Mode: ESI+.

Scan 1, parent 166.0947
84.0430 = 2; 109.0764 = 2; 111.0356 = 2; 124.0858 = 71 [C6H10N3+ (loss of C2H2O)]; 124.1090 = 3; 125.0689 = 4; 125.0912 = 2; 137.1340 = 2; 148.0874 = 4 [C8H10N3+ (loss of H2O)]; 166.0970 = 100 [C8H12N3O+ precursor]
ID: C8H12N3O+; most likely C8H11N3O as [M+H]+. No structure assigned. Confidence 0.89. Retention 9.3 min.
Chance of each structure for C8H11N3O [M+H]+: CC(=O)Nc1ccc(C)c(N)n1 (in silico) (8%); CC(=O)Nc1cc(C)cc(N)n1 (in silico) (4%); CC(=O)Nc1nc(N)ccc1C (in silico) (3%); not listed (85%)

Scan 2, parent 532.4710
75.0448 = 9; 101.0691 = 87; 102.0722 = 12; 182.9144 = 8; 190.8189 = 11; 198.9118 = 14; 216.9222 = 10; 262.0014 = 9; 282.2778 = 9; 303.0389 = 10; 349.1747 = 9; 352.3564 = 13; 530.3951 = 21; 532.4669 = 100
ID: Tentative composition C34H62NO3+. A better scan would help confirm this. Retention 9.4 min.

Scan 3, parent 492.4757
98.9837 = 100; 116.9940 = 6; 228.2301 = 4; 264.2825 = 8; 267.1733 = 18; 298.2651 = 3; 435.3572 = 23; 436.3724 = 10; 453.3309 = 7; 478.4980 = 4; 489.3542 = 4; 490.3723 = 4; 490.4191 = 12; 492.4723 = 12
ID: The ion is C32H62NO2+. A better scan would help confirm this. Much of the strong signal is not assigned to this ion. Retention 9.4 min.

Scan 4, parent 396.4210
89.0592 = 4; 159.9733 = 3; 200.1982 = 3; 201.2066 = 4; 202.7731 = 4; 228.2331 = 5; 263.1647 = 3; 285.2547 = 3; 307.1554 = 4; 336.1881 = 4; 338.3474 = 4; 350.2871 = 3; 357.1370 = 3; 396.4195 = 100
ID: Tentative composition C26H54NO+. A better scan would help confirm this. Retention 9.4 min.

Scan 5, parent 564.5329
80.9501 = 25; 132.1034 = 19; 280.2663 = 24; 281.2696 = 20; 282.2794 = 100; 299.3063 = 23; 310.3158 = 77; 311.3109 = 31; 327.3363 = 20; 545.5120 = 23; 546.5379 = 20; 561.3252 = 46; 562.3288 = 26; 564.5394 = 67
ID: The ion is C36H70NO3+. A better scan would help confirm this. Retention 9.5 min.

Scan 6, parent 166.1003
83.0609 = 3 [C4H7N2+ (loss of C4H5NO)]; 84.0433 = 8 [C4H6NO+ (loss of C4H6N2)]; 85.0414 = 3; 124.0200 = 3; 124.0865 = 64 [C6H10N3+ (loss of C2H2O)]; 125.0665 = 4; 125.0867 = 7; 126.0782 = 2; 148.0890 = 6; 150.0629 = 3; 166.0971 = 100 [C8H12N3O+ precursor]
ID: C8H12N3O+; most likely C8H11N3O as [M+H]+. No structure assigned. Confidence 0.82. Retention 9.5 min.
Chance of each structure for C8H11N3O [M+H]+: CC(=O)Nc1ccc(C)c(N)n1 (in silico) (8%); N-(2,4-diaminophenyl)acetamide, CC(=O)Nc1ccc(N)cc1N (8%); CC(=O)Nc1nc(N)ccc1C (in silico) (4%); CC(=O)Nc1cc(C)cc(N)n1 (in silico) (4%); not listed (76%)

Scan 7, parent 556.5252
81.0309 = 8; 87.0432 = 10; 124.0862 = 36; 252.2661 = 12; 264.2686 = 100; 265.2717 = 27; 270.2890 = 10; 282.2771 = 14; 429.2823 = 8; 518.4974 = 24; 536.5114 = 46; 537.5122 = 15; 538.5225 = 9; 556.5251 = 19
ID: Fragments with one fitting formula: 124.0862 C6H10N3+, 87.0432 C4H7O2+. Formula: undetermined. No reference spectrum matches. Retention 9.5 min.

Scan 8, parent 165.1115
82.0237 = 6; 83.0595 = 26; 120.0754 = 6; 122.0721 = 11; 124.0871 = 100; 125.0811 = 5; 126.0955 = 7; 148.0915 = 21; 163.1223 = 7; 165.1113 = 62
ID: Fragments with one fitting formula: 125.0811 C5H9N4+, 83.0595 C4H7N2+. Formula: undetermined. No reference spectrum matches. Retention 9.5 min.

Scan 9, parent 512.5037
177.1116 = 9; 201.2040 = 6; 228.2311 = 9 [C14H30NO+]; 257.2735 = 6; 266.2837 = 19 [C18H36N+]; 284.2973 = 32; 302.3124 = 8; 303.3088 = 7; 469.3581 = 6; 476.4817 = 10 [C32H62NO+ (loss of 2 H2O)]; 494.4920 = 64 [C32H64NO2+ (loss of H2O)]; 495.5015 = 26; 509.4250 = 9; 512.5021 = 100 [C32H66NO3+ precursor]
ID: C32H66NO3+; most likely C32H65NO3 as [M+H]+. No structure assigned. Class: Sphingolipids. Confidence 0.84. Retention 9.6 min.

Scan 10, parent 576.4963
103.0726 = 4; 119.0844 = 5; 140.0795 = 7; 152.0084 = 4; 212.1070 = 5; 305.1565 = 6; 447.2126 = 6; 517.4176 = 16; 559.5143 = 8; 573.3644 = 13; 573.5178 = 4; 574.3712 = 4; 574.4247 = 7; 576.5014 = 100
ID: Fragments with one fitting formula: 119.0844 C9H11+. Formula: undetermined. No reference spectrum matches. Retention 9.6 min.

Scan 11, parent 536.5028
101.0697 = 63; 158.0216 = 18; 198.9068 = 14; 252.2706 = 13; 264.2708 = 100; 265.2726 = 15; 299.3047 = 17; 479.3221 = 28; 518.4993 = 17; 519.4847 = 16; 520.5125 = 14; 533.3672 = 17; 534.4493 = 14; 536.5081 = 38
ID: Tentative composition C34H66NO3+. Much of the strong signal is not assigned to this ion. Retention 9.6 min.

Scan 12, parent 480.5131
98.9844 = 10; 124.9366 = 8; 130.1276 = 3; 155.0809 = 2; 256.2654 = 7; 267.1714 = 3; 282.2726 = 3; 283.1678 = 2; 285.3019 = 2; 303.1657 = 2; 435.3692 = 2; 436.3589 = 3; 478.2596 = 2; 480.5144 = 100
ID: Tentative composition C32H66NO+. A better scan would help confirm this. Retention 9.6 min.

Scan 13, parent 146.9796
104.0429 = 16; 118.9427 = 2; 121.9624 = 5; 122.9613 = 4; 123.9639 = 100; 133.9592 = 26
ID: Reads as inorganic or metal-containing ion. Confidence 0.80. Retention 9.6 min.

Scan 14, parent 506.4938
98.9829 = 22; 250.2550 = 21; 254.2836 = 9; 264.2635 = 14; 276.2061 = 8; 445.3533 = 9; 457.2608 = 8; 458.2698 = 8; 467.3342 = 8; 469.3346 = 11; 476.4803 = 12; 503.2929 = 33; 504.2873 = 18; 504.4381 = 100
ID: The ion is C33H64NO2+. A better scan would help confirm this. Much of the strong signal is not assigned to this ion. Retention 9.7 min.

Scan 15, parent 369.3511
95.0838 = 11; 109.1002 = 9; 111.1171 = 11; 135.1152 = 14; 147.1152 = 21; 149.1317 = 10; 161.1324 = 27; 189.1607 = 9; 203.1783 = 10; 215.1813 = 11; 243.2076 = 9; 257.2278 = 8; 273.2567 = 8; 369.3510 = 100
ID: The ion is C27H45+. Retention 9.7 min.

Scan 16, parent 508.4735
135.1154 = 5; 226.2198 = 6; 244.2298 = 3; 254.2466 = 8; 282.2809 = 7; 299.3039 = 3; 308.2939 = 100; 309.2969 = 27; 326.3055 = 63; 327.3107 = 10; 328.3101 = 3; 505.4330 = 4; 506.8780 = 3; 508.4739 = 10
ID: Ranked ion formulas (unconfirmed): C32H62NO3+ (52% of fragment height). If C32H62NO3+: main product ions: 326.3055 C20H40NO2+, 308.2939 C20H38NO+, 254.2466 C16H32NO+, 135.1154 C10H15+. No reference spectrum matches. Retention 9.7 min.

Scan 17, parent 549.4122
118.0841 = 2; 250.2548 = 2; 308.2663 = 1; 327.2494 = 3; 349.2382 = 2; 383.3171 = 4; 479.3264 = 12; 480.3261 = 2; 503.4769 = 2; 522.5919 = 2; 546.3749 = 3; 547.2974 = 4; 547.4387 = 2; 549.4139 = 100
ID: Tentative composition C31H58NaO6+. A better scan would help confirm this. Retention 9.7 min.

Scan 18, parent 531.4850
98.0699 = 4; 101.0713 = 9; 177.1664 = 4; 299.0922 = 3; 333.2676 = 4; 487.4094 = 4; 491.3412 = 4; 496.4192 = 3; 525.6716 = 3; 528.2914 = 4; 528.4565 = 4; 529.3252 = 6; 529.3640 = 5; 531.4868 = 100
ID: Tentative composition C32H64N2NaO2+. This ion alone may not settle the call. Retention 9.8 min.

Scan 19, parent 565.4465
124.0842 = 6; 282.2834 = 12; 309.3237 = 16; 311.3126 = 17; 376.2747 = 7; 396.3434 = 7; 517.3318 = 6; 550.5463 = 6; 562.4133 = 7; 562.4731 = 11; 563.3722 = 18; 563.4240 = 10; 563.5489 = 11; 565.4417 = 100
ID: Tentative composition C32H62NaO6+. This ion alone may not settle the call. Retention 9.8 min.

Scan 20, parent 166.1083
81.0396 = 4; 83.0598 = 3; 84.0437 = 5; 120.0804 = 4; 123.0761 = 4; 124.0870 = 100 [C6H10N3+ (loss of CH2N2)]; 125.0801 = 21; 126.0778 = 3; 135.0807 = 4; 148.0856 = 9
ID: Tentative composition C7H12N5+. A better scan would help confirm this. Confidence 0.71. Retention 9.8 min.
Chance of each structure for C7H11N5 [M+H]+: 2-(4,6-dimethylpyrimidin-2-yl)guanidine, Cc1cc(C)nc(N=C(N)N)n1 (13%); 2-(2,6-dimethylpyrimidin-4-yl)guanidine, Cc1cc(N=C(N)N)nc(C)n1 (5%); not listed (82%)

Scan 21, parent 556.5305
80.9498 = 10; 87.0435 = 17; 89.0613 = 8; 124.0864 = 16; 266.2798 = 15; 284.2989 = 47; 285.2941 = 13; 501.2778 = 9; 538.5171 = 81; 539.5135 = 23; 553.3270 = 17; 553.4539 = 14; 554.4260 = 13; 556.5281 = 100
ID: Probably Cer 34:0;O3, C34H69NO4, as [M+H]+. Retention 9.9 min.

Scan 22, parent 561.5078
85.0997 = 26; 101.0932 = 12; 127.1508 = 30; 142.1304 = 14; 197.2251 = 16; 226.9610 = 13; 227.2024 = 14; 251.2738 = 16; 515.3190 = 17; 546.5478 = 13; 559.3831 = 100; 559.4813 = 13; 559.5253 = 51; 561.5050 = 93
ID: Formula: undetermined. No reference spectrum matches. Retention 9.9 min.

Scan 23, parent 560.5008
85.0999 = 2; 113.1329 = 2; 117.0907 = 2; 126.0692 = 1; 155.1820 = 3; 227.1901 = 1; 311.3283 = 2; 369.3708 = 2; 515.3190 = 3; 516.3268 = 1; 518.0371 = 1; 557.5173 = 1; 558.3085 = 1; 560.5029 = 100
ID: Tentative composition C36H66NO3+. A better scan would help confirm this. Retention 9.9 min.

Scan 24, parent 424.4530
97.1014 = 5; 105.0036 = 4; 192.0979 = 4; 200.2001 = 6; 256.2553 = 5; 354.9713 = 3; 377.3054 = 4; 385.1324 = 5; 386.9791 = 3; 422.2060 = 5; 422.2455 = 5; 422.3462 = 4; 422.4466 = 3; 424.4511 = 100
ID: Tentative composition C28H58NO+. A better scan would help confirm this. Retention 10.0 min.

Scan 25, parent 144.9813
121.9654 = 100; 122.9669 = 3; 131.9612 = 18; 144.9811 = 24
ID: Reads as inorganic or metal-containing ion. Confidence 0.80. Retention 10.0 min.

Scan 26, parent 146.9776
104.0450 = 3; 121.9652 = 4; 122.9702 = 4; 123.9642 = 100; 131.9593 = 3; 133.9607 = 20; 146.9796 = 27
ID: Reads as inorganic or metal-containing ion. Confidence 0.80. Retention 10.1 min.

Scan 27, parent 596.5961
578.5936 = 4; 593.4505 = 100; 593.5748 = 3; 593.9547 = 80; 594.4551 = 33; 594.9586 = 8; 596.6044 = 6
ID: Tentative composition C38H78NO3+. Much of the strong signal is not assigned to this ion. Retention 10.1 min.

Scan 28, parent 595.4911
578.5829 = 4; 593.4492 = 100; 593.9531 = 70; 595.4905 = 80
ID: Tentative composition C36H67O6+. A better scan would help confirm this. Much of the strong signal is not assigned to this ion. Retention 10.2 min.

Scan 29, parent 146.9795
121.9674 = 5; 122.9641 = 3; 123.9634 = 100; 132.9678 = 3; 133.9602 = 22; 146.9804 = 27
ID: Reads as inorganic or metal-containing ion. Confidence 0.80. Retention 10.2 min.

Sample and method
Organism or sample type: Homo sapiens
MS platform: maXis impact HD
Extract: 90% ethanol-water
Method: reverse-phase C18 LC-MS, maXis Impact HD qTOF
Material: stool (fecal swab)
Dataset: American Gut Phase 1 - Metabolomics
